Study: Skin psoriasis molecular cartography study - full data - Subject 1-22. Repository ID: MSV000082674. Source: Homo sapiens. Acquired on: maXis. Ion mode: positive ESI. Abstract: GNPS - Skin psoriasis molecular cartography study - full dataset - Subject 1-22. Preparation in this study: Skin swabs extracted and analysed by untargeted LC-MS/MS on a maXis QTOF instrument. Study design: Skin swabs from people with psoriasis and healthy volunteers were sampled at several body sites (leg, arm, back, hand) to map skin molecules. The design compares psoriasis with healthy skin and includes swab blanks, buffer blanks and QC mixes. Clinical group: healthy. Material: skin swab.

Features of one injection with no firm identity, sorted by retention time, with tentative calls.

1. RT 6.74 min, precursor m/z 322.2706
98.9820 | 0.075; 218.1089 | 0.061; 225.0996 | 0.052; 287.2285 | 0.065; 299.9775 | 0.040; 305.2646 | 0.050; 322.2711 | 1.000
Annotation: Composition C18H37NNaO2+; not identified further. Another ion of the same compound would help confirm this.

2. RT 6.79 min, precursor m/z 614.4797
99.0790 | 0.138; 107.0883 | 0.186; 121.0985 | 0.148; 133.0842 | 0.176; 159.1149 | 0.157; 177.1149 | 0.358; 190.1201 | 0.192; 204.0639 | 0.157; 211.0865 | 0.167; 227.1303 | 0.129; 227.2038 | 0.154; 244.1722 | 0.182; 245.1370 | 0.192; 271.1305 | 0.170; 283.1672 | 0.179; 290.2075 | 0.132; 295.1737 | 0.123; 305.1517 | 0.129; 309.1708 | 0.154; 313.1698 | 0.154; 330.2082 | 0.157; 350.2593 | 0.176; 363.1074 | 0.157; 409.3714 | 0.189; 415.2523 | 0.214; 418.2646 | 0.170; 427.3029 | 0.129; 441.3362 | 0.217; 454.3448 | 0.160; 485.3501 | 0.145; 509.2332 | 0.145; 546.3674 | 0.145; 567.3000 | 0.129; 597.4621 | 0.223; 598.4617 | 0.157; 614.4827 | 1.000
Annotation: Tentative composition C31H68NO10+. This scan alone may not settle the call.

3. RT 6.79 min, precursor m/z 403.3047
87.0468 | 0.158; 101.0662 | 0.042; 123.0421 | 0.092; 129.0533 | 0.254 [C6H9O3+]; 139.1490 | 0.115 [C10H19+]; 147.0662 | 0.158 [C6H11O4+]; 165.1281 | 0.162 [C11H17O+]; 216.9645 | 0.134; 232.0317 | 0.101; 235.1290 | 0.120; 239.2390 | 0.294; 248.9985 | 0.099; 249.1504 | 0.085; 257.2397 | 0.078; 265.2450 | 0.080; 267.1539 | 0.089; 287.1464 | 0.113; 298.0399 | 0.075; 302.8939 | 0.092; 314.1005 | 0.071; 345.2728 | 0.085; 368.2807 | 0.094; 385.2919 | 1.000 [C22H41O5+ (H2O lost)]; 385.3396 | 0.059; 386.3004 | 0.497; 386.7914 | 0.028; 387.2927 | 0.026
Annotation: Tentative composition C22H43O6+.
Chance of each structure for C22H42O6 [M+H]+: Span 40, CCCCCCCCCCCCCCCC(=O)OCC(O)C1OCC(O)C1O: 0.10 | [1-(2,3-dihydroxypropoxy)-1-oxopropan-2-yl] hexadecanoate, CCCCCCCCCCCCCCCC(=O)OC(C)C(=O)OCC(O)CO: 0.05 | [(2R,3S,5S)-2,5,6-trihydroxy-4-oxohexan-3-yl] hexadecanoate, CCCCCCCCCCCCCCCC(=O)OC(C(=O)C(O)CO)C(C)O: 0.03 | something else: 0.82

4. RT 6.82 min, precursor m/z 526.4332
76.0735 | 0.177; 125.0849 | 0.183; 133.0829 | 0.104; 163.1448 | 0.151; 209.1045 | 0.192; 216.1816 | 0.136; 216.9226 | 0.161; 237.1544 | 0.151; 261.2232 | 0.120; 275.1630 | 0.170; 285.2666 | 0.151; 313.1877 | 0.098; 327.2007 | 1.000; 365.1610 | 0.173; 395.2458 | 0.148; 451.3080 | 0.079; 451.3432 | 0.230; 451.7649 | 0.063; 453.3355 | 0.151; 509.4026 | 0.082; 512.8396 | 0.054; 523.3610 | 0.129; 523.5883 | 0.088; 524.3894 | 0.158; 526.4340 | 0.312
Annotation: Tentative composition C27H60NO8+. This scan alone may not settle the call.

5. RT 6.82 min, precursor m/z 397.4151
97.0686 | 0.021; 123.1152 | 0.018; 157.0262 | 0.018; 179.1451 | 0.022; 188.1010 | 0.017; 195.1276 | 0.017; 198.0845 | 0.012; 244.1286 | 0.017; 249.1660 | 0.014; 259.9265 | 0.019; 265.1019 | 0.015; 296.2950 | 0.026 [C19H38NO+ (C6H15N lost)]; 297.2570 | 0.024; 300.2592 | 0.016; 300.3390 | 0.009; 313.1870 | 0.007; 341.2912 | 0.011; 352.3566 | 0.382 [C23H46NO+ (C2H7N lost)]; 353.3600 | 0.101; 353.9774 | 0.015; 354.3724 | 0.027 [C23H48NO+ (C2H5N lost)]; 374.2384 | 0.015; 394.9506 | 0.010; 395.2921 | 0.027; 395.3601 | 0.017; 395.8787 | 0.006; 397.4141 | 1.000 [C25H53N2O+ (precursor)]
Annotation: Tentative composition C25H53N2O+.
Chance of each structure for C25H52N2O [M+H]+: N-[3-(dimethylamino)propyl]icosanamide, CCCCCCCCCCCCCCCCCCCC(=O)NCCCN(C)C: 0.15 | N-[2-(dimethylamino)ethyl]-N-methylicosanamide, CCCCCCCCCCCCCCCCCCCC(=O)N(C)CCN(C)C: 0.10 | N-[3-(dimethylamino)propyl]-9,10-dimethyloctadecanamide, CCCCCCCCC(C)C(C)CCCCCCCC(=O)NCCCN(C)C: 0.03 | something else: 0.72

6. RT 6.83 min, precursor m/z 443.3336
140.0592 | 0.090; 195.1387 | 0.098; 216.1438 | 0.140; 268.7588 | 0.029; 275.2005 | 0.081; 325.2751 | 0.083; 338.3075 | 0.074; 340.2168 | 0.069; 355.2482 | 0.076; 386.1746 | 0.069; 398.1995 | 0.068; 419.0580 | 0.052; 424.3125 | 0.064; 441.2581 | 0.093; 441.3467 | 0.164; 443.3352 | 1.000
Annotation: Tentative composition C25H47O6+. This scan alone may not settle the call.

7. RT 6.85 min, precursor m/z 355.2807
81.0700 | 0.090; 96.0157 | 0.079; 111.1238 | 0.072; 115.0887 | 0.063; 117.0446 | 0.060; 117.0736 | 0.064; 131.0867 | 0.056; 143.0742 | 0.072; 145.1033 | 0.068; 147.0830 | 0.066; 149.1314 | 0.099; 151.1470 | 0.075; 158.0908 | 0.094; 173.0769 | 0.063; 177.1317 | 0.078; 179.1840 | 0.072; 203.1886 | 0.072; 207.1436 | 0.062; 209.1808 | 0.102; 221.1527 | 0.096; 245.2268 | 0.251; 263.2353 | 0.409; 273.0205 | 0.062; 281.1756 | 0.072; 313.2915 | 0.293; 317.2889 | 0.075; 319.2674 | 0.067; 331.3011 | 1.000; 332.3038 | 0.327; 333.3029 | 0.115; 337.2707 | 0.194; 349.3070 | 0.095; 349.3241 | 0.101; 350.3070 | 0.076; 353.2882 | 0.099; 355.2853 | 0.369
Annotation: Losses from the precursor: H2O to 337.2707. By mass alone: 81.0700 C6H9+. No confident formula. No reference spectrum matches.

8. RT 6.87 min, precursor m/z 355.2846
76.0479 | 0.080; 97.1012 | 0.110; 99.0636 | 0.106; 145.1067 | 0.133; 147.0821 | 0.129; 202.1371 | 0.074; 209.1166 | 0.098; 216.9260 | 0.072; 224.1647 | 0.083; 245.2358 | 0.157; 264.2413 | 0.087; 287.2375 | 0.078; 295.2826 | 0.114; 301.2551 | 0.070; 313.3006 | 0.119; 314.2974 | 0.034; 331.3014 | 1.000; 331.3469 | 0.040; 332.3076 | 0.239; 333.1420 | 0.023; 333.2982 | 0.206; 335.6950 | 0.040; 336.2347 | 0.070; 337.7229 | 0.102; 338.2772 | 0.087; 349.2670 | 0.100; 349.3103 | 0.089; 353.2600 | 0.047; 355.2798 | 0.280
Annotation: Composition C21H39O4+; not identified further. This scan alone may not settle the call. Much of the strong signal is not assigned to this ion.

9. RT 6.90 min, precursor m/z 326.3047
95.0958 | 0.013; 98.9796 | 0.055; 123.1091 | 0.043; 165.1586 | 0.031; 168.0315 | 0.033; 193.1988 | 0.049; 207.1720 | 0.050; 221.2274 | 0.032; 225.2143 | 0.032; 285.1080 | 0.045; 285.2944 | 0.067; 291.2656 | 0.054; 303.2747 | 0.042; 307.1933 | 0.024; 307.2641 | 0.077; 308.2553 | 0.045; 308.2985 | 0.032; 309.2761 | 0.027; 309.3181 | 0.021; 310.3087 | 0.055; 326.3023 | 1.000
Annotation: Composition C20H40NO2+; not identified further.

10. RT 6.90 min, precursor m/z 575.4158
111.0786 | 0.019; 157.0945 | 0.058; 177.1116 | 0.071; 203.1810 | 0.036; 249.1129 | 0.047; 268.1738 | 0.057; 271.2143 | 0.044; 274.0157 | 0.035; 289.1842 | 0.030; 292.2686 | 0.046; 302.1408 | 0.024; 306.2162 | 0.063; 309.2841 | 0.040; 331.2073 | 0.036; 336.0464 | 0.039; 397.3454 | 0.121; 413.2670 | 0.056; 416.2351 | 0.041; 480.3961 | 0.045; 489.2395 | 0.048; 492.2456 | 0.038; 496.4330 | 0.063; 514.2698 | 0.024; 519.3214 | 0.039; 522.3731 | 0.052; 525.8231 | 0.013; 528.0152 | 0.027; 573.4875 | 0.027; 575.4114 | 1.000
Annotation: Tentative composition C29H60NaO9+. Another ion of the same compound would help confirm this.

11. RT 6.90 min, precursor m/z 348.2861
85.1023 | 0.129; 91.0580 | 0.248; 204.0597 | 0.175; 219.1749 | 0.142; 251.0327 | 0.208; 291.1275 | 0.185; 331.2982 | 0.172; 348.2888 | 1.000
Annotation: Composition C20H39NNaO2+; not identified further. Another ion of the same compound would help confirm this.

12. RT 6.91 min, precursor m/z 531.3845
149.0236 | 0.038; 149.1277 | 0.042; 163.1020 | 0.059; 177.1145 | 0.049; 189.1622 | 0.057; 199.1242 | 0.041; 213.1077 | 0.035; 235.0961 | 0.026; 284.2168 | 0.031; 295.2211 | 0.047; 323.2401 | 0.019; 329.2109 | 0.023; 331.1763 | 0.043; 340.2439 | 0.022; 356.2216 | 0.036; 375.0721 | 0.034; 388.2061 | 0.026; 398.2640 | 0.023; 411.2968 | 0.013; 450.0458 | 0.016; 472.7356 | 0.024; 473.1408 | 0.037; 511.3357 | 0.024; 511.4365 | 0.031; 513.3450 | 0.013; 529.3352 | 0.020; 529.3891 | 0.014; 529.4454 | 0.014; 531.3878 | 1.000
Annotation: Tentative composition C27H56NaO8+. Another ion of the same compound would help confirm this.

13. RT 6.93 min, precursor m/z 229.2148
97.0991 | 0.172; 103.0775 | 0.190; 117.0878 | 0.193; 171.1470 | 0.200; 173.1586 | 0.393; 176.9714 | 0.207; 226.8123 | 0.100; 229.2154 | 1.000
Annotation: Composition C14H29O2+; not identified further. This scan alone may not settle the call. Much of the strong signal is not assigned to this ion.

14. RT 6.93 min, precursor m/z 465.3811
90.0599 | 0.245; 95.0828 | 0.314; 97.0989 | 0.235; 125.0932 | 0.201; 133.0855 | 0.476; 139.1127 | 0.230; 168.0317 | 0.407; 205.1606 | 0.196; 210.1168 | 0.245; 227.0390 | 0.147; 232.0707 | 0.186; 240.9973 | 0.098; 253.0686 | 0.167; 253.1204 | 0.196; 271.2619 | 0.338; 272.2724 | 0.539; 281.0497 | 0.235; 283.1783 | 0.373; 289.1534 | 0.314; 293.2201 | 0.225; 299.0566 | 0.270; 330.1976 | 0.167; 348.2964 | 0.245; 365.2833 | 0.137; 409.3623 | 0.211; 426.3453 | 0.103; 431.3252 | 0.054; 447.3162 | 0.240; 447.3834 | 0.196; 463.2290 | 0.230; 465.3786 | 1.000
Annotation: Tentative composition C25H53O7+. This scan alone may not settle the call. Much of the strong signal is not assigned to this ion.

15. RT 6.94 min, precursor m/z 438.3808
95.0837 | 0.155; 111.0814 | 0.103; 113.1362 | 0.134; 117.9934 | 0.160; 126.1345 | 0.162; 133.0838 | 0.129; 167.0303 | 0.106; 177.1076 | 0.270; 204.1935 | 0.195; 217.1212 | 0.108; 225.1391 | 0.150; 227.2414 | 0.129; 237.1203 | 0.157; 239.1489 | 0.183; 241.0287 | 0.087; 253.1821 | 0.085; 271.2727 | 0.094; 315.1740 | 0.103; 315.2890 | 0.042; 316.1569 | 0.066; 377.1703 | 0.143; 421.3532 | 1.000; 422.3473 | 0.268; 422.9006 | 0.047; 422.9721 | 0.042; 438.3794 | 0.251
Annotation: Tentative composition C23H52NO6+. This scan alone may not settle the call.
